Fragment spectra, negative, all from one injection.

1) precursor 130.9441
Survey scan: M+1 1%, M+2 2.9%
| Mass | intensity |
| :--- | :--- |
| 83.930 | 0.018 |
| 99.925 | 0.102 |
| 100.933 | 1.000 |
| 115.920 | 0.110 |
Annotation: Likely inorganic or metal-containing ion. Eluted at 11.7 min. Energy setting: 35.

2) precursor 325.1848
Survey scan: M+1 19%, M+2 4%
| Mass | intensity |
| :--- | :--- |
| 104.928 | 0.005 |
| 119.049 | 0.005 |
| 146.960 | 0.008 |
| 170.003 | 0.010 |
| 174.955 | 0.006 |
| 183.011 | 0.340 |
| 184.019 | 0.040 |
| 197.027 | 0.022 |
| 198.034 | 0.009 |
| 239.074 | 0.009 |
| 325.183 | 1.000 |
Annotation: Fragment formulas: 197.027 C9H9O3S-, 183.011 C8H7O3S-. Tentatively 4-dodecan-6-ylbenzenesulfonic acid, CCCCCCC(CCCCC)c1ccc(S(=O)(=O)O)cc1 or a related isomer (C18H30O3S, [M-H]-). Class: Benzene and substituted derivatives. Eluted at 11.7 min. Energy setting: 35.
Chance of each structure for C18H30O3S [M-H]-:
  4-dodecan-3-ylbenzenesulfonic acid, CCCCCCCCCC(CC)c1ccc(S(=O)(=O)O)cc1 0.30
  4-dodecan-2-ylbenzenesulfonic acid, CCCCCCCCCCC(C)c1ccc(S(=O)(=O)O)cc1 0.09
  4-dodecan-6-ylbenzenesulfonic acid, CCCCCCC(CCCCC)c1ccc(S(=O)(=O)O)cc1 0.03
  4-(4,6,8-trimethylnonan-3-yl)benzenesulfonic acid, CCC(c1ccc(S(=O)(=O)O)cc1)C(C)CC(C)CC(C)C 0.03
  other 0.55

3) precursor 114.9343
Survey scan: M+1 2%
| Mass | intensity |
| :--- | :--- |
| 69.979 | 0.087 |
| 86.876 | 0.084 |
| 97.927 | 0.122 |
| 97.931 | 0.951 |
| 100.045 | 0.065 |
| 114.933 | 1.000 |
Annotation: Likely inorganic or metal-containing ion. Eluted at 11.7 min. Energy setting: 35.

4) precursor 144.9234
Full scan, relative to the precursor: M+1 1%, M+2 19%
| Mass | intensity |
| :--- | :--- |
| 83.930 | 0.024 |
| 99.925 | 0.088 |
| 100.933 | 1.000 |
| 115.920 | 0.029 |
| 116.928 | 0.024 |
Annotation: Likely inorganic or metal-containing ion. Eluted at 11.7 min. Energy setting: 35.

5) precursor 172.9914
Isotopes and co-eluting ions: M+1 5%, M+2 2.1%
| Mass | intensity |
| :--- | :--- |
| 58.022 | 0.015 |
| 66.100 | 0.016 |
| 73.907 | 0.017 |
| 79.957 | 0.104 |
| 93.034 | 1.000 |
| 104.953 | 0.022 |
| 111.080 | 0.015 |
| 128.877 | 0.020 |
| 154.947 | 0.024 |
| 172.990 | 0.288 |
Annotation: Tentatively Phenylsulfate, O=S(=O)(O)Oc1ccccc1 (C6H6O4S, [M-H]-). Eluted at 11.7 min. Energy setting: 35.
Chance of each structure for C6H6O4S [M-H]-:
  Phenylsulfate, O=S(=O)(O)Oc1ccccc1 0.50
  other 0.50

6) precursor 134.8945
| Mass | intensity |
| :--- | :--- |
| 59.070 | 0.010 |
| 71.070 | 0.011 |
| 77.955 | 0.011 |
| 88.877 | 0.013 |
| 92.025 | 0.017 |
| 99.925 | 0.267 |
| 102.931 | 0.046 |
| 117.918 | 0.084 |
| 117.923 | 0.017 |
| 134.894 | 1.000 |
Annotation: Likely inorganic or metal-containing ion. Eluted at 11.8 min. Energy setting: 35.

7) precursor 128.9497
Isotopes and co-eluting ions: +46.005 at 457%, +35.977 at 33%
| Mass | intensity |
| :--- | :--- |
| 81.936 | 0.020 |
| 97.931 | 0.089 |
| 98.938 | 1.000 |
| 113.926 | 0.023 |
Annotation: Likely inorganic or metal-containing ion. Eluted at 11.7 min. Energy setting: 35.

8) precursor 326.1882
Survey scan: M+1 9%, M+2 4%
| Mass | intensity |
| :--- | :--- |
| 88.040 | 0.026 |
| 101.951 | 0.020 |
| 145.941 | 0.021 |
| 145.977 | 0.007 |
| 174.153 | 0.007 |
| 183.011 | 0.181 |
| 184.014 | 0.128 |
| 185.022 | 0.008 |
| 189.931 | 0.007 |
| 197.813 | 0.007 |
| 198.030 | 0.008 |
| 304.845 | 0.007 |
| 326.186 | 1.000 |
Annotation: The ion is C18H29O3S-. The selected precursor is its M+1 isotope peak. Eluted at 11.7 min. Energy setting: 35.

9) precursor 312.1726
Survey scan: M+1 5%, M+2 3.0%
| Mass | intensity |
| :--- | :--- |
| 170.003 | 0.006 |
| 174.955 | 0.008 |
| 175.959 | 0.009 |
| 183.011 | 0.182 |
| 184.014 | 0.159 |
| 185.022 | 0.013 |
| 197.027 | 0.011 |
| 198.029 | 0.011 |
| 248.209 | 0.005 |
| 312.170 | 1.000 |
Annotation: Likely formula C17H28O3S ([M-H]-, ion C17H27O3S-). Class: Benzene and substituted derivatives. The selected precursor is its M+1 isotope peak. Eluted at 11.7 min. Energy setting: 35.

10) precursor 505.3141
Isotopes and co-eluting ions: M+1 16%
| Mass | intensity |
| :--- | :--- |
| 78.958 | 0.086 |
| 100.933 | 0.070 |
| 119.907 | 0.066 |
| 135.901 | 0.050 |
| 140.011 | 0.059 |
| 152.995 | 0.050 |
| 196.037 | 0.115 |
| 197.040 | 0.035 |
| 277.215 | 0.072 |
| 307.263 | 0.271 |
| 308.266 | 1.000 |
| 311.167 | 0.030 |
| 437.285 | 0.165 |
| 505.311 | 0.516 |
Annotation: The ion is C25H47NO7P-. The selected precursor is its M+1 isotope peak. Eluted at 11.6 min. Energy setting: 35.

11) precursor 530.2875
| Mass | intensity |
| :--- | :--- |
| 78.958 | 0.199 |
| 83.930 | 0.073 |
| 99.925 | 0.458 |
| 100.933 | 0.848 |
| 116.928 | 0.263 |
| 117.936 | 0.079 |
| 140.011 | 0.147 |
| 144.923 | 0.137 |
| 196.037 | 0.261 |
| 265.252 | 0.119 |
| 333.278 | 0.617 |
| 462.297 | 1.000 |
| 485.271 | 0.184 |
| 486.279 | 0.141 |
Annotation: Probably LPE O-18:2, C23H46NO6P, as [M-H+HCOONa]-. Another ion of the same compound would help confirm this. The spectrum may be mixed. Eluted at 11.7 min. Energy setting: 35.

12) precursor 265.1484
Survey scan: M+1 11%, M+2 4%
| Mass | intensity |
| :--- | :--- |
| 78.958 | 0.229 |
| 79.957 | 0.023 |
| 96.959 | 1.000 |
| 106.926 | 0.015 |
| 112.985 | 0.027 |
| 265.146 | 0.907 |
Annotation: [M-H]- of C12H26O4S; probably Dodecyl sulfate, CCCCCCCCCCCCOS(=O)(=O)O or a near isomer. Eluted at 11.7 min. Energy setting: 35.
Chance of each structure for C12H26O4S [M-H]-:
  Dodecyl sulfate, CCCCCCCCCCCCOS(=O)(=O)O 0.89
  other 0.11

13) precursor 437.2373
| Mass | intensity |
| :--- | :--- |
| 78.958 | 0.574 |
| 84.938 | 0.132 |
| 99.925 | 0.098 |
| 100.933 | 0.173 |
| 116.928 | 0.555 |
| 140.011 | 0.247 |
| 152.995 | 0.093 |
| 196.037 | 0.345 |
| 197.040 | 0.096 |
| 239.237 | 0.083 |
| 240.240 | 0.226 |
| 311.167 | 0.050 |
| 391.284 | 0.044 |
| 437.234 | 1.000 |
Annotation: Ion formula probably C24H37O5S-. Another ion of the same compound would help confirm this. The spectrum may be mixed. Eluted at 11.6 min. Energy setting: 35.

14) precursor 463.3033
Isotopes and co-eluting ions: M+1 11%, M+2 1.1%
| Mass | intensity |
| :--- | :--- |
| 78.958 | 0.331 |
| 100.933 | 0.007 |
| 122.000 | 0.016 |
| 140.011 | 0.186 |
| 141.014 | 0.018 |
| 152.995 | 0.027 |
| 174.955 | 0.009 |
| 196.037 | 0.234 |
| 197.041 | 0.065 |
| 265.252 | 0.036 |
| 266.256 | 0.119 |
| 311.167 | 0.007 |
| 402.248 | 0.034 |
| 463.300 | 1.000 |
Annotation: The ion is C23H45NO6P-. The selected precursor is its M+1 isotope peak. Eluted at 11.7 min. Energy setting: 35.

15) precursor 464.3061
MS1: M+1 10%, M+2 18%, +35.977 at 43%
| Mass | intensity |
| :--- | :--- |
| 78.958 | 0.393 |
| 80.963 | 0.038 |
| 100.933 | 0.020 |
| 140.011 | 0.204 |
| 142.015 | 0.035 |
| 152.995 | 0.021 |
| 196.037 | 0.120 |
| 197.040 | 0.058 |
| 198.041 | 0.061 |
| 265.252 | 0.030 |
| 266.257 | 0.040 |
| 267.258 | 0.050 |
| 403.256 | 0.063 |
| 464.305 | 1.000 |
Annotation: Probably LPE O-18:2, C23H46NO6P, as [M-H]-. The selected precursor is its M+2 isotope peak. Eluted at 11.7 min. Energy setting: 35.

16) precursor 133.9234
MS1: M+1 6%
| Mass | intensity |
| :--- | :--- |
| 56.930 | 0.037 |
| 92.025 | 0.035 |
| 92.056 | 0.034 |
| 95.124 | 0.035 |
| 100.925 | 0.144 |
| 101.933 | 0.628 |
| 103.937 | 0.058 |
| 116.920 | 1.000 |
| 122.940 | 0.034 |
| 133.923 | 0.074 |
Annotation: Likely inorganic or metal-containing ion. Eluted at 11.8 min. Energy setting: 35.

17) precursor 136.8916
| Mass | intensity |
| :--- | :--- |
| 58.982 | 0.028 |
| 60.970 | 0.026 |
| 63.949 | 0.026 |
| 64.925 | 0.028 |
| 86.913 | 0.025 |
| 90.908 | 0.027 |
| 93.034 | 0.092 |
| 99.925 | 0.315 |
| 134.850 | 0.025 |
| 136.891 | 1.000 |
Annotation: Likely inorganic or metal-containing ion. Eluted at 11.8 min. Energy setting: 35.

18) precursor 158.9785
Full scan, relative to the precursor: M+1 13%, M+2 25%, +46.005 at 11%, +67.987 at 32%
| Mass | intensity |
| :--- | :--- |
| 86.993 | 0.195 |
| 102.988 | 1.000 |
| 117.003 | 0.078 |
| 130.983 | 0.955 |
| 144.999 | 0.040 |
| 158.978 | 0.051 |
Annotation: Probably not a sample metabolite as such: magnesium adduct ion, MgC3H3O6-. Eluted at 11.7 min. Energy setting: 35.

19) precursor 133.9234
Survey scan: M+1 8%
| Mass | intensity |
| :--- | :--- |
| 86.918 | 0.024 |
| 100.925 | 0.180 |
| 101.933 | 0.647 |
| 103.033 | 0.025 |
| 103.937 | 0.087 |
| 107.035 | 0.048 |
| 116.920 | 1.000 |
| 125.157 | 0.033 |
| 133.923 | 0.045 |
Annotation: Likely inorganic or metal-containing ion. Eluted at 11.6 min. Energy setting: 35.

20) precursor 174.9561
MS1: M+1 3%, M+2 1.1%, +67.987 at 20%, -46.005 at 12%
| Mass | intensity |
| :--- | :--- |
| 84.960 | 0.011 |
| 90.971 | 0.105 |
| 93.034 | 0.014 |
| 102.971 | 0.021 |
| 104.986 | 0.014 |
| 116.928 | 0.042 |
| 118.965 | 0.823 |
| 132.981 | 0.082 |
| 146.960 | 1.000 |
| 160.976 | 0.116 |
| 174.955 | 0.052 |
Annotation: Probably not a sample metabolite as such: calcium adduct ion, CaC3H3O6-. Eluted at 11.7 min. Energy setting: 35.

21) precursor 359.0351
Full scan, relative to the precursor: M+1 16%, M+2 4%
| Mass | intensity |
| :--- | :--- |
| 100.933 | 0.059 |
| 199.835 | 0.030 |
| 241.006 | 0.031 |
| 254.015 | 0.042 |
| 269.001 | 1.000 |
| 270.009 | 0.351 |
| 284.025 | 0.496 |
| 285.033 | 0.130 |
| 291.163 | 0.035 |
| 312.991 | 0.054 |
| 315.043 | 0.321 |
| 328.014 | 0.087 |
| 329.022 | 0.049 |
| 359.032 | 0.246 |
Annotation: Candidate ion formulas, none certain: C16H11N2O6S-, score 0.88. Top candidate: [M-H]- of C16H12N2O6S. Assuming C16H11N2O6S-: main product ions: 315.043 C15H11N2O4S-, 285.033 C14H9N2O3S-. Losses from the precursor: CO2 to 315.043, C2H2O3 to 285.033. Eluted at 11.7 min. Energy setting: 35.

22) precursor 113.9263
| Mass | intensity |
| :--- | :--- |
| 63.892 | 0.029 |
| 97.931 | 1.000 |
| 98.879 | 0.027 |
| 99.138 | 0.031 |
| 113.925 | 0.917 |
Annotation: Likely inorganic or metal-containing ion. Eluted at 11.7 min. Energy setting: 35.

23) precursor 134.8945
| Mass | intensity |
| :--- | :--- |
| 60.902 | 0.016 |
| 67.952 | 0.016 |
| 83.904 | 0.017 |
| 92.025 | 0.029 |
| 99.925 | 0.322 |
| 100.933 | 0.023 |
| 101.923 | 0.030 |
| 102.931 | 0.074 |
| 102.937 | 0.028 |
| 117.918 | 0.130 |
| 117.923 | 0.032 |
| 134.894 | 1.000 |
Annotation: Likely inorganic or metal-containing ion. Eluted at 11.7 min. Energy setting: 35.

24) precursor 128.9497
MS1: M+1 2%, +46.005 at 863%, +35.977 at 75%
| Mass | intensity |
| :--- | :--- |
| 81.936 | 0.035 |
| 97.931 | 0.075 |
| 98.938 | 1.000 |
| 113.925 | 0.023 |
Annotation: Likely inorganic or metal-containing ion. Eluted at 11.8 min. Energy setting: 35.

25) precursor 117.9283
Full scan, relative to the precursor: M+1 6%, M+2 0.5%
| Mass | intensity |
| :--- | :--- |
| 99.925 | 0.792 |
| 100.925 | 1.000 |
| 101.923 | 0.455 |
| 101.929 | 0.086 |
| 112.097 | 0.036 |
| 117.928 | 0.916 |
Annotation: Likely inorganic or metal-containing ion. A better scan would help confirm this. Eluted at 11.7 min. Energy setting: 35.

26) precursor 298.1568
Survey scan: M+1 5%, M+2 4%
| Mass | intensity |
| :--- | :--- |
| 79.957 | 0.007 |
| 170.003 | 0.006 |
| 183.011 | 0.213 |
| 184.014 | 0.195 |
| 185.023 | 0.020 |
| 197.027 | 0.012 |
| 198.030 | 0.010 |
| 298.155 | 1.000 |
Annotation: Likely formula C16H26O3S ([M-H]-, ion C16H25O3S-). The selected precursor is its M+1 isotope peak. Eluted at 11.7 min. Energy setting: 35.

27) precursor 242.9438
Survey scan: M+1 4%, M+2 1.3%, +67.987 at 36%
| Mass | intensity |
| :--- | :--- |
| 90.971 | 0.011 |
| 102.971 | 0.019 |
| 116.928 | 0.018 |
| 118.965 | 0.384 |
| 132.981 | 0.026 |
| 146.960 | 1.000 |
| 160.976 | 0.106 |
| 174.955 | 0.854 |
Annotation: Likely inorganic or metal-containing ion. A better scan would help confirm this. Eluted at 11.7 min. Energy setting: 35.

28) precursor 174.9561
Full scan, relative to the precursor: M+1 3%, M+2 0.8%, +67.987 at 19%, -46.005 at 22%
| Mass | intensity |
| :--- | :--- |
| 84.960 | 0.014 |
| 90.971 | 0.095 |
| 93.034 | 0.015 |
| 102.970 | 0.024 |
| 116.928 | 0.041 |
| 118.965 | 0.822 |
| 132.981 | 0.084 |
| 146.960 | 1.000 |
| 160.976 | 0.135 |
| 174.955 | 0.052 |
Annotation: Probably not a sample metabolite as such: calcium adduct ion, CaC3H3O6-. Eluted at 11.7 min. Energy setting: 35.

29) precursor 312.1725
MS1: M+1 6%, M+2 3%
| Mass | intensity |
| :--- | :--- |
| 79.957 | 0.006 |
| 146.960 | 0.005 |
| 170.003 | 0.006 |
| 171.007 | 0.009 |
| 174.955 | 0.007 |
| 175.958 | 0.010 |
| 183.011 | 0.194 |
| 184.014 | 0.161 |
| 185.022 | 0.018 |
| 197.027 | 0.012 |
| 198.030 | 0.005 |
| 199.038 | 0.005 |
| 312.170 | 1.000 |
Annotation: Likely formula C17H28O3S ([M-H]-, ion C17H27O3S-). The selected precursor is its M+1 isotope peak. Eluted at 11.7 min. Energy setting: 35.

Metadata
Organism: Homo sapiens
Acquired on: Thermo Fusion Tribrid Orbitrap
This injection: material: colon biopsy; treatment: before FMT-AID; clinical group: ulcerative colitis; chromatography: Reversed phase; ACQUITY UPLC CSH C18 (100 x 1 mm, 1.7 um); factor: Pre-FMT; sample source: Biopsy
Data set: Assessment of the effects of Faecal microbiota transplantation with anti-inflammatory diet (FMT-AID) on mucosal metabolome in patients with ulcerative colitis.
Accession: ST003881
